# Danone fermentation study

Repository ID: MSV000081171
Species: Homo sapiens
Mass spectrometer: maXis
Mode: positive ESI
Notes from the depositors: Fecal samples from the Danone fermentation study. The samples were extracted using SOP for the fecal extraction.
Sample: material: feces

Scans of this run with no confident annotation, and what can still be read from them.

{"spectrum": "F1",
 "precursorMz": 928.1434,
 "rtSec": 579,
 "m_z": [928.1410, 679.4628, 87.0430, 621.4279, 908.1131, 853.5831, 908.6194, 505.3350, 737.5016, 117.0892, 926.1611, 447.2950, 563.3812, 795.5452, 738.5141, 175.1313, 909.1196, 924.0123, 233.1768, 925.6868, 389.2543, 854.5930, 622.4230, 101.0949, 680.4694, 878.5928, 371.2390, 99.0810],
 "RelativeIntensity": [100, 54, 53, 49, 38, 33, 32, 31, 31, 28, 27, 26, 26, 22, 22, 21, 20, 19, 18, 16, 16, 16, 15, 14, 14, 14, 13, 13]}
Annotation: Fragments with one fitting formula: 99.0810 C6H11O+.

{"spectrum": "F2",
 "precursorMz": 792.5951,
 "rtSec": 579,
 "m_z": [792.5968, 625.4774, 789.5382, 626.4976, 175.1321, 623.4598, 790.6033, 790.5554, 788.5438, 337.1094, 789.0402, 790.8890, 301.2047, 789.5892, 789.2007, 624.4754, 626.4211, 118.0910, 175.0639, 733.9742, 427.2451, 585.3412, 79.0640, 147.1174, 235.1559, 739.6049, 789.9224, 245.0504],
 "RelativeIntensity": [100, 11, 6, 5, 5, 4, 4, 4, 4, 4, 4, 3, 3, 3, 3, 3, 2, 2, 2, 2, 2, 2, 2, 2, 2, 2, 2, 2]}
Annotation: Tentative composition C44H83NNaO9+. Another ion of the same compound would help confirm this.

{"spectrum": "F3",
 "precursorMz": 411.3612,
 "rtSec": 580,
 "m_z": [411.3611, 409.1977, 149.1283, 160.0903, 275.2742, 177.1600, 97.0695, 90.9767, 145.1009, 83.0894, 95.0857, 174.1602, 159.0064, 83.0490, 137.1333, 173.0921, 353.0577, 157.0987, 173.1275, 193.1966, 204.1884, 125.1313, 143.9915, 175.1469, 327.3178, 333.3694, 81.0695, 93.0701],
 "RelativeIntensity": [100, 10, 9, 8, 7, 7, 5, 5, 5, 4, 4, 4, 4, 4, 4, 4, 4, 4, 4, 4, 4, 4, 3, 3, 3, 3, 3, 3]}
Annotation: Tentative composition C29H47O+. This scan alone may not settle the call.

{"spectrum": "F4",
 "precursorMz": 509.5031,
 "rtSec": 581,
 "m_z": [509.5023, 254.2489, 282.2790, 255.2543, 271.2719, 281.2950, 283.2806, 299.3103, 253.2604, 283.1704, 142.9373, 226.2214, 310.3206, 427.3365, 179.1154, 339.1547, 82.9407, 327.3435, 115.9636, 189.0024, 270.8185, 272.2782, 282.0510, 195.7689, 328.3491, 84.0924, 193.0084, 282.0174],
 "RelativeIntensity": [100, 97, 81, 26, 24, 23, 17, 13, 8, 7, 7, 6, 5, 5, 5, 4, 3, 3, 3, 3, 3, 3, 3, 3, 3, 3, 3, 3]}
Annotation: Tentatively N-[2-(tetradecanoylamino)ethyl]hexadecanamide, CCCCCCCCCCCCCCCC(=O)NCCNC(=O)CCCCCCCCCCCCC or a related isomer (C32H64N2O2, [M+H]+). This scan alone may not settle the call.
Peak formulas, by exact mass: m/z 254.2489 C16H32NO+; m/z 281.2950 C18H37N2+; m/z 282.2790 C18H36NO+; m/z 509.5023 precursor
Structure candidates for C32H64N2O2 [M+H]+, most likely first: N-[2-(tetradecanoylamino)ethyl]hexadecanamide, CCCCCCCCCCCCCCCC(=O)NCCNC(=O)CCCCCCCCCCCCC 61%; none of these 39%

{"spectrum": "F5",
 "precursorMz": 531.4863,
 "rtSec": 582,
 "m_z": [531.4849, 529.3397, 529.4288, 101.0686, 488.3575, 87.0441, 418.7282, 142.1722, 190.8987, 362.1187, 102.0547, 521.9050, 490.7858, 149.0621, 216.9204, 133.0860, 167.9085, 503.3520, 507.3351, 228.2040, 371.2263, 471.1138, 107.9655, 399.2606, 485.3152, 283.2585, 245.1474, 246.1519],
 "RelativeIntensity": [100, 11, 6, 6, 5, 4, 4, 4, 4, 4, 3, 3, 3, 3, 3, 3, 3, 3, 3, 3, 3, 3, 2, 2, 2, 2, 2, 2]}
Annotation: Tentative composition C32H64N2NaO2+. Another ion of the same compound would help confirm this.

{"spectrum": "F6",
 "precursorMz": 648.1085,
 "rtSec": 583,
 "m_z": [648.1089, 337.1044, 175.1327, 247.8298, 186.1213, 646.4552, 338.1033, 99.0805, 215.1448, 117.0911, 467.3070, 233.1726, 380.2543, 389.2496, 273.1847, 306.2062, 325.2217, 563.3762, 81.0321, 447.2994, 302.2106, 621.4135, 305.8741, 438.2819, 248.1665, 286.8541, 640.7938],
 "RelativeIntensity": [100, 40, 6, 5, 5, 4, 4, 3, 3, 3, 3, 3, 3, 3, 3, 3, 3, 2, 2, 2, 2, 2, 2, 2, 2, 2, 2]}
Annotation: Fragments with one fitting formula: 117.0911 C6H13O2+, 99.0805 C6H11O+.

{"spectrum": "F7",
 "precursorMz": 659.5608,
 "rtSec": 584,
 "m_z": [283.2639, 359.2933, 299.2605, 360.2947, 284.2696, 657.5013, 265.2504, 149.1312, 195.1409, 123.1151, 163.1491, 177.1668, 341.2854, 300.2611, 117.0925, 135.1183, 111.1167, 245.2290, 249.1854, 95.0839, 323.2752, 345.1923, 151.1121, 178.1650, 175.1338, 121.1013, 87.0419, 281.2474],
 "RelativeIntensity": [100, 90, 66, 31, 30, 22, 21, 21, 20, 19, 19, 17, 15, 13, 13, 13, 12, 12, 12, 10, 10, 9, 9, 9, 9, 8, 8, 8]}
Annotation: Tentative composition C42H75O5+. This scan alone may not settle the call.

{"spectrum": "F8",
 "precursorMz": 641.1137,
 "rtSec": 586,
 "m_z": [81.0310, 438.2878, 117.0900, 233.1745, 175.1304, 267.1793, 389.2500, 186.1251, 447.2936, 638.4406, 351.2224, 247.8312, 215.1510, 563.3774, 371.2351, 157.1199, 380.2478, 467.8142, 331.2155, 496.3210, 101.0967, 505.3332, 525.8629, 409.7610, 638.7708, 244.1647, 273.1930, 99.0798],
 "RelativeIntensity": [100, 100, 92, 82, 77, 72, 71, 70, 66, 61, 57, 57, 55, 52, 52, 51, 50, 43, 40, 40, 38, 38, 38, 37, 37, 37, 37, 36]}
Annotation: Tentative composition C30H25O16+. This scan alone may not settle the call. Much of the strong signal is not assigned to this ion.

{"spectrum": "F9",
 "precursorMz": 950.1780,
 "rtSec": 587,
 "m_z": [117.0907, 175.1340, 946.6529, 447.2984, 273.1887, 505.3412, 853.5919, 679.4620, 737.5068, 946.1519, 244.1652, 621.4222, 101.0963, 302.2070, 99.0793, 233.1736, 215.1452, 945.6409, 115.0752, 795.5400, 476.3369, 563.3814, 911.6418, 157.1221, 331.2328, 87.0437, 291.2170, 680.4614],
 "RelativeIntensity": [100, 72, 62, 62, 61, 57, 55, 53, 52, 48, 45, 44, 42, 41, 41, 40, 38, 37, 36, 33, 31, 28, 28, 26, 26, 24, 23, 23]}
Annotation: Fragments with one fitting formula: 101.0963 C6H13O+, 87.0437 C4H7O2+.

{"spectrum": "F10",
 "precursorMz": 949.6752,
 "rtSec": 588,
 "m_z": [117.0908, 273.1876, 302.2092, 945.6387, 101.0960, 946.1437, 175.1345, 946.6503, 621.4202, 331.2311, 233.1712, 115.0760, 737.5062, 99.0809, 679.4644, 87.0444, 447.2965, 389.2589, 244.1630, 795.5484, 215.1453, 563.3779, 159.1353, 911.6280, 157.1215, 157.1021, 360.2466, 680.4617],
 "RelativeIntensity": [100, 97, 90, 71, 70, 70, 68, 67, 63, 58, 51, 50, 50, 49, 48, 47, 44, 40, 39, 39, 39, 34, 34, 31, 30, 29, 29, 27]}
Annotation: Fragments with one fitting formula: 115.0760 C6H11O2+, 99.0809 C6H11O+, 87.0444 C4H7O2+.

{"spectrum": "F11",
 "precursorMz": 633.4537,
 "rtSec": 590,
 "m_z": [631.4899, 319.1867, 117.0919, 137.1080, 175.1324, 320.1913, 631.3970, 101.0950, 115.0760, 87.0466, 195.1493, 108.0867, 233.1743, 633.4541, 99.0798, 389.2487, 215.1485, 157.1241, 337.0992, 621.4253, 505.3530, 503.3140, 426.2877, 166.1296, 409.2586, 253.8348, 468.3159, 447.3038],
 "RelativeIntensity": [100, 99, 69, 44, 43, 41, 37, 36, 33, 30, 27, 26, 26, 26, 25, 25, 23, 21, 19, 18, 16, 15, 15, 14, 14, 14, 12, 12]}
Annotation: Fragments with one fitting formula: 137.1080 C8H13N2+, 115.0760 C6H11O2+.

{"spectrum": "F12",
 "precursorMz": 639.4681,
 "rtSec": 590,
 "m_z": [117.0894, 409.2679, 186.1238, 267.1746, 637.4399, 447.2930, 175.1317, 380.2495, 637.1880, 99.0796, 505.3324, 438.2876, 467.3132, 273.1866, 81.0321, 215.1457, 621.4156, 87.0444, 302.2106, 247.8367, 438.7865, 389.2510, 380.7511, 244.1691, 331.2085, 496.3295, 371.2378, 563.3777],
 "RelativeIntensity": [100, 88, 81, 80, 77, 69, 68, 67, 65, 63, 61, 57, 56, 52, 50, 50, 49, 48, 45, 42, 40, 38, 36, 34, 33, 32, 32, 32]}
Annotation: Fragments with one fitting formula: 87.0444 C4H7O2+.

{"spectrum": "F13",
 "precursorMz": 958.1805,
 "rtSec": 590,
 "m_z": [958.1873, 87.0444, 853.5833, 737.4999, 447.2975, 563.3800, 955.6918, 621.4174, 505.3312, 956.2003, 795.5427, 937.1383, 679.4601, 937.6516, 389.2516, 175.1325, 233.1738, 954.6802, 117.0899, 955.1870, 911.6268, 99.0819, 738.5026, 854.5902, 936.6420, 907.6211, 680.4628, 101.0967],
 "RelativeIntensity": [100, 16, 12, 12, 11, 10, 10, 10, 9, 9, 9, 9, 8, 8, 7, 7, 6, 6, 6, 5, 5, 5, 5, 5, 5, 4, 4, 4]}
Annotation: Fragments with one fitting formula: 101.0967 C6H13O+, 87.0444 C4H7O2+.

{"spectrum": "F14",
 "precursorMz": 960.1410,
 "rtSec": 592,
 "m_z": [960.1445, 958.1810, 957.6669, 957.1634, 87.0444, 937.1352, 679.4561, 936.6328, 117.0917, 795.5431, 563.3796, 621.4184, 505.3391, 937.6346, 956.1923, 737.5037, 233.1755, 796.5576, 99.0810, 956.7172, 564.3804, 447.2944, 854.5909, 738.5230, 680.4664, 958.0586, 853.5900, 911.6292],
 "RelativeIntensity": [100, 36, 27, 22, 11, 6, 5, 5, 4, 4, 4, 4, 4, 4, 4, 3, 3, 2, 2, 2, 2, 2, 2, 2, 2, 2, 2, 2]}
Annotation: Fragments with one fitting formula: 117.0917 C6H13O2+, 99.0810 C6H11O+, 87.0444 C4H7O2+.

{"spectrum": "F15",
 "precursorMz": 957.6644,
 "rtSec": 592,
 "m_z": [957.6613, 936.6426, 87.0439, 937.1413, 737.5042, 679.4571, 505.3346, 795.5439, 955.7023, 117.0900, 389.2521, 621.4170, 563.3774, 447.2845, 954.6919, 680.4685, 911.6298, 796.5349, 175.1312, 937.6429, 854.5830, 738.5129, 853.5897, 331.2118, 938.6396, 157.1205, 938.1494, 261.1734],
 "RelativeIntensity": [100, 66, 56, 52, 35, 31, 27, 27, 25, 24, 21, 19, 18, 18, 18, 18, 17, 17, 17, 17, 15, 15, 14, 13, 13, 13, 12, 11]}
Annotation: Fragments with one fitting formula: 87.0439 C4H7O2+.

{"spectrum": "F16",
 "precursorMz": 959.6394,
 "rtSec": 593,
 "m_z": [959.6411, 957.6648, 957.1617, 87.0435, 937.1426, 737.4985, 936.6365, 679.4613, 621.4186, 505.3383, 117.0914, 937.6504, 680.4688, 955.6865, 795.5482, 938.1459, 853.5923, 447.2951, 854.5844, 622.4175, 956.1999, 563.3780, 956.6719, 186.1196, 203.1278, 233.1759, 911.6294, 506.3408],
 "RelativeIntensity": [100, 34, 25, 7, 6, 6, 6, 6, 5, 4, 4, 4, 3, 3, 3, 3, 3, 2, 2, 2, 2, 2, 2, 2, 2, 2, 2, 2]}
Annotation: Fragments with one fitting formula: 117.0914 C6H13O2+, 87.0435 C4H7O2+.

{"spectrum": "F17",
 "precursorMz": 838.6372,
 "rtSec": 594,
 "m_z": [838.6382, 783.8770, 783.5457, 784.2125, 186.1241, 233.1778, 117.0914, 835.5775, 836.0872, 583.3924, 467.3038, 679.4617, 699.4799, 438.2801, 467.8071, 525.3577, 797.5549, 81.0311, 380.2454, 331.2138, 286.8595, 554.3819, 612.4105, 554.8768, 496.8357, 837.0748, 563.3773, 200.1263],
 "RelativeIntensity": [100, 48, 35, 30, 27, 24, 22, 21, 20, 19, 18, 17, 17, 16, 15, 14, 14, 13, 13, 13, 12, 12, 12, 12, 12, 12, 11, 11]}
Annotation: Tentative composition C46H89NNaO10+. Another ion of the same compound would help confirm this.

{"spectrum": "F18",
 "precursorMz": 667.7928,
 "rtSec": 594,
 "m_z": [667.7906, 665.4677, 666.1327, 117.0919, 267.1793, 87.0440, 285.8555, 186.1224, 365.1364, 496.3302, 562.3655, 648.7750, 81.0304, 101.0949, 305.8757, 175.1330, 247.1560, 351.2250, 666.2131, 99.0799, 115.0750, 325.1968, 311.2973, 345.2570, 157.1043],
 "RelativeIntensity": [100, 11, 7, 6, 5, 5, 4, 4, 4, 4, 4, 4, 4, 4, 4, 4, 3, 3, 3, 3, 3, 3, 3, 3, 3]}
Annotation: Likely inorganic or metal-containing ion. This scan alone may not settle the call.

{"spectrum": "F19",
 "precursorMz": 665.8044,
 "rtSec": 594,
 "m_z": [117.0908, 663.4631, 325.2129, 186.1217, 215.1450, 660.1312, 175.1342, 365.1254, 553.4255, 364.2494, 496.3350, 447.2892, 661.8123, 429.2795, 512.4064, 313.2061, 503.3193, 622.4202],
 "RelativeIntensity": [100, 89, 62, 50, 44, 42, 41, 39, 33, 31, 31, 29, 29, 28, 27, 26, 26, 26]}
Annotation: Likely inorganic or metal-containing ion. This scan alone may not settle the call.
